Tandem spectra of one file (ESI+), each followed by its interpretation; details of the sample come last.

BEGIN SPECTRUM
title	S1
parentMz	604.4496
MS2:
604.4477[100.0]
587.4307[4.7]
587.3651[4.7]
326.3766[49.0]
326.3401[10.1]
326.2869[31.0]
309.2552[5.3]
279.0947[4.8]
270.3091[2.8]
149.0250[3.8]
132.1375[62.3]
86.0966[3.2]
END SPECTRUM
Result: Low-mass fragments fit 132.1375 C7H18NO+, 86.0966 C5H12N+. Eluted at 4.7 min.

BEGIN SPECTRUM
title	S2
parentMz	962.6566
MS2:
962.6539[35.9] [C58H94NO6P2+ (precursor)]
945.6256[34.3] [C58H91O6P2+]
490.3459[16.4]
473.3180[100.0]
417.2563[10.7]
361.1919[4.1]
END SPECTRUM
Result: Best ion formula, uncertain: C58H94NO6P2+. Another ion of the same compound would help confirm this. Eluted at 4.7 min.

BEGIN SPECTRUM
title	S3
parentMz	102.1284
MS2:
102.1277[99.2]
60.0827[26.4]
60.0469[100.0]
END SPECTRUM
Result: Best ion formula, uncertain: C6H16N+. Eluted at 4.5 min.

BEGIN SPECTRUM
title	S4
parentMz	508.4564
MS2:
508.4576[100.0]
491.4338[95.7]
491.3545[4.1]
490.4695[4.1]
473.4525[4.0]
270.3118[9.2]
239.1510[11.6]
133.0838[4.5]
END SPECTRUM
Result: Candidate ion formulas, none certain: C32H59N3Na+ 0.87. Top candidate: [M+Na]+ of C32H59N3. If C32H59N3Na+: main product ions: 491.4338 C32H56N2Na+, 239.1510 C14H20N2Na+. Eluted at 4.5 min.

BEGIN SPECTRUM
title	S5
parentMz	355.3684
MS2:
355.3698[4.0] [C22H47N2O+ (precursor)]
338.3409[100.0] [C22H44NO+]
321.3155[24.9]
303.3036[14.7]
135.1158[4.1] [C10H15+]
END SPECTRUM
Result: Best ion formula, uncertain: C22H47N2O+. Eluted at 4.5 min.

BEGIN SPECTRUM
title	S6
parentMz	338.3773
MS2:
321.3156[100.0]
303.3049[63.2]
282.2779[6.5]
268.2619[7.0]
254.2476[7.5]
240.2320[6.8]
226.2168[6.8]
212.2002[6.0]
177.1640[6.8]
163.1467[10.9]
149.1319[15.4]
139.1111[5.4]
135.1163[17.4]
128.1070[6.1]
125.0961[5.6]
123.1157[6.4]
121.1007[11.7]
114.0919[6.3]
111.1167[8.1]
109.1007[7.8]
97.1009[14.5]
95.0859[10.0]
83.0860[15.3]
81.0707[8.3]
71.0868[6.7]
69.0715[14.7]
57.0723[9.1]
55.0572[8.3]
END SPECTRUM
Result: Low-mass fragments fit 135.1163 C10H15+, 121.1007 C9H13+, 111.1167 C8H15+, 109.1007 C8H13+, 97.1009 C7H13+, 95.0859 C7H11+, 83.0860 C6H11+, 81.0707 C6H9+, 71.0868 C5H11+. Eluted at 4.5 min.

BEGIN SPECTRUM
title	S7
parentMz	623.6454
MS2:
623.6464[25.7] [C40H83N2O2+ (precursor)]
511.1921[6.0]
312.3258[100.0] [C20H42NO+]
END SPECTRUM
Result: Best ion formula, uncertain: C40H83N2O2+. Eluted at 4.7 min.

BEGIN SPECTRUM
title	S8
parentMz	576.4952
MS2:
473.3089[4.3]
298.3456[100.0] [C20H44N+]
103.1310[4.1]
102.1276[11.2]
END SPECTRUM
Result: Best ion formula, uncertain: C36H66NO4+. This scan alone may not settle the call. Eluted at 4.6 min.

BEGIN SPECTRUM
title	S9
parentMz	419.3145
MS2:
419.3162[100.0] [C26H43O4+ (precursor)]
360.3336[6.7]
293.1733[12.2] [C17H25O4+]
275.1631[14.6] [C17H23O3+]
270.3160[4.8]
167.0319[3.4]
149.0234[74.7] [C8H5O3+]
127.1463[13.7]
121.0320[3.4]
85.1032[10.8]
71.0873[14.5]
57.0728[5.0]
END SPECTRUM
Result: Likely formula C26H42O4 ([M+H]+, ion C26H43O4+). This scan alone may not settle the call. Eluted at 4.4 min.
Possible structures for C26H42O4 [M+H]+ (probability): Diisononyl phthalate, CC(C)CCCCCCOC(=O)c1ccccc1C(=O)OCCCCCCC(C)C: 0.12; 2-(15-methylheptadecoxycarbonyl)benzoic acid, CCC(C)CCCCCCCCCCCCCCOC(=O)c1ccccc1C(=O)O: 0.11; 2-(16-methylheptadecoxycarbonyl)benzoic acid, CC(C)CCCCCCCCCCCCCCCOC(=O)c1ccccc1C(=O)O: 0.08; bis(4,5-dimethylheptyl) benzene-1,2-dicarboxylate, CCC(C)C(C)CCCOC(=O)c1ccccc1C(=O)OCCCC(C)C(C)CC: 0.06; CCCCCCCCCCCCOC(=O)c1ccccc1C(=O)OC(C)C(C)(C)C: 0.04; none of these: 0.59

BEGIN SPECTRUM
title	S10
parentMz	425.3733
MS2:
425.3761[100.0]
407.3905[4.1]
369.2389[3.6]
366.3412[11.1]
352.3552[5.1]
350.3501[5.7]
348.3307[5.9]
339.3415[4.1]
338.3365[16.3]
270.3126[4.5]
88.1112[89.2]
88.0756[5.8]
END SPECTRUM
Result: Candidate ion formulas, none certain: C25H49N2O3+ 0.15. Low-mass fragments fit 88.1112 C5H14N+, 88.0756 C4H10NO+. Eluted at 4.5 min.

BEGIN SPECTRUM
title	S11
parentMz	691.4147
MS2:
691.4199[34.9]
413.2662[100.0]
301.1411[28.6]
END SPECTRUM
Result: Best ion formula, uncertain: C40H60NaO8+. This scan alone may not settle the call. Eluted at 4.5 min.

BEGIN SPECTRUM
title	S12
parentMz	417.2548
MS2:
417.2567[88.1] [C25H38O3P+ (precursor)]
361.1911[100.0] [C21H30O3P+]
305.1298[33.7] [C17H22O3P+]
249.0660[32.8] [C13H14O3P+]
END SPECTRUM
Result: Likely formula C25H37O3P ([M+H]+, ion C25H38O3P+). This scan alone may not settle the call. Eluted at 4.6 min.
Possible structures for C25H37O3P [M+H]+ (probability): CC(C)(C)c1ccc(OP(C)(=O)Oc2ccc(C(C)(C)C)cc2C(C)(C)C)cc1 (in silico): 0.06; Cc1ccc(OP(O)Oc2ccc(C(C)(C)C)cc2C(C)(C)C)c(C(C)(C)C)c1: 0.04; Cc1cc(C(C)(C)C)ccc1OP(O)Oc1ccc(C(C)(C)C)cc1C(C)(C)C: 0.03; none of these: 0.87

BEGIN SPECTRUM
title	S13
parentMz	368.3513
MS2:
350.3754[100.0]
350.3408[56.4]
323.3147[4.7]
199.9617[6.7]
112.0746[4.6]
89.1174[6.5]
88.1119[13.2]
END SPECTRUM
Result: Likely formula C23H45NO2 ([M+H]+, ion C23H46NO2+). Eluted at 4.4 min.

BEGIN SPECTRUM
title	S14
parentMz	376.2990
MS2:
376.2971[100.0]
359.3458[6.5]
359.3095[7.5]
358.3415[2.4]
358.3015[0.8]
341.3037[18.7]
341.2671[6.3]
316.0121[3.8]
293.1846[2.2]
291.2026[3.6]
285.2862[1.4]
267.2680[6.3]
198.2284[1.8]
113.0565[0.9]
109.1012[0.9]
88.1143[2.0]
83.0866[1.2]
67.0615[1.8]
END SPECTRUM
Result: Best ion formula, uncertain: C22H43KNO+. Another ion of the same compound would help confirm this. Eluted at 4.5 min.

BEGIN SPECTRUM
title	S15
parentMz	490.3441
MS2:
490.3469[16.4] [C29H49NO3P+ (precursor)]
473.3189[100.0] [C29H46O3P+]
417.2561[93.9] [C25H38O3P+]
361.1932[80.0] [C21H30O3P+]
305.1310[32.2] [C17H22O3P+]
249.0683[15.7]
END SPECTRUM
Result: Best ion formula, uncertain: C29H49NO3P+. Eluted at 4.6 min.
Possible structures for C29H45O3P [M+NH4]+ (probability): bis(2,4-ditert-butylphenyl) methyl phosphite, COP(Oc1ccc(C(C)(C)C)cc1C(C)(C)C)Oc1ccc(C(C)(C)C)cc1C(C)(C)C: 0.30; CC(C)(C)c1ccc(OP(C)(=O)Oc2ccc(C(C)(C)C)cc2C(C)(C)C)c(C(C)(C)C)c1: 0.11; none of these: 0.59

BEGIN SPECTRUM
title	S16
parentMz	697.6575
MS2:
680.4699[4.8]
680.4196[4.6]
360.3222[100.0] [C22H43NNaO+]
225.1867[6.0]
END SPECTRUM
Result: Best ion formula, uncertain: C44H86N2NaO2+. Another ion of the same compound would help confirm this. Eluted at 4.6 min.

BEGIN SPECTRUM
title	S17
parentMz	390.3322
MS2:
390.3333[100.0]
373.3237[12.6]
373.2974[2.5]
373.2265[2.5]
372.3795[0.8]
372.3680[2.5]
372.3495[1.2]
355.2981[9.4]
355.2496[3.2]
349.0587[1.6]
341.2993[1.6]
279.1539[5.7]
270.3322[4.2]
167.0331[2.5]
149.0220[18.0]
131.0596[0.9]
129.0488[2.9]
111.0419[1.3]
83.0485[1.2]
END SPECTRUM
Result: The ion is C23H45NNaO2+. Another ion of the same compound would help confirm this. Eluted at 4.4 min.

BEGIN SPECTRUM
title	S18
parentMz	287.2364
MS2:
287.2361[100.0] [C20H31O+ (precursor)]
270.2669[2.3]
270.2127[1.3]
245.1476[1.5]
231.1862[1.6]
231.1669[1.2]
217.1545[1.4]
203.1372[5.2]
189.1261[2.5] [C13H17O+]
175.1092[4.1]
165.1627[2.3] [C12H21+]
161.0945[5.7] [C11H13O+]
149.0958[5.9] [C10H13O+]
147.0814[2.7] [C10H11O+]
135.0992[1.2]
135.0789[21.9] [C9H11O+]
133.0657[4.4] [C9H9O+]
121.0654[2.8] [C8H9O+]
119.0485[1.5] [C8H7O+]
109.1014[6.0] [C8H13+]
107.0471[10.1]
95.0858[1.2] [C7H11+]
83.0848[5.3] [C6H11+]
81.0717[2.3]
69.0705[2.0] [C5H9+]
59.0671[1.4]
57.0728[1.2]
55.0609[2.3]
END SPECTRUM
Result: Likely formula C20H30O ([M+H]+, ion C20H31O+). Eluted at 4.6 min.

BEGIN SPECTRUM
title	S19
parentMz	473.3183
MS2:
473.3170[71.0] [C29H46O3P+ (precursor)]
417.2548[66.7] [C25H38O3P+]
361.1920[100.0] [C21H30O3P+]
305.1303[38.6] [C17H22O3P+]
249.0675[21.6]
END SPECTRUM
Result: Best ion formula, uncertain: C29H46O3P+. Eluted at 4.6 min.
Possible structures for C29H45O3P [M+H]+ (probability): CC(C)(C)c1ccc(OP(C)(=O)Oc2ccc(C(C)(C)C)cc2C(C)(C)C)c(C(C)(C)C)c1: 0.30; bis(2,4-ditert-butylphenyl) methyl phosphite, COP(Oc1ccc(C(C)(C)C)cc1C(C)(C)C)Oc1ccc(C(C)(C)C)cc1C(C)(C)C: 0.11; Cc1cc(C(C)(C)C)c(OP(O)Oc2ccc(C(C)(C)C)cc2C(C)(C)C)c(C(C)(C)C)c1: 0.04; Cc1cc(C(C)(C)C)cc(C(C)(C)C)c1OP(O)Oc1ccc(C(C)(C)C)cc1C(C)(C)C: 0.03; none of these: 0.52

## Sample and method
Source: Mus musculus
Sample metadata: treatment: high-fat diet plus streptozotocin, diet reversed to control; strain: C57BL/6; material: dorsal root ganglia; time: 24 weeks of age
Project: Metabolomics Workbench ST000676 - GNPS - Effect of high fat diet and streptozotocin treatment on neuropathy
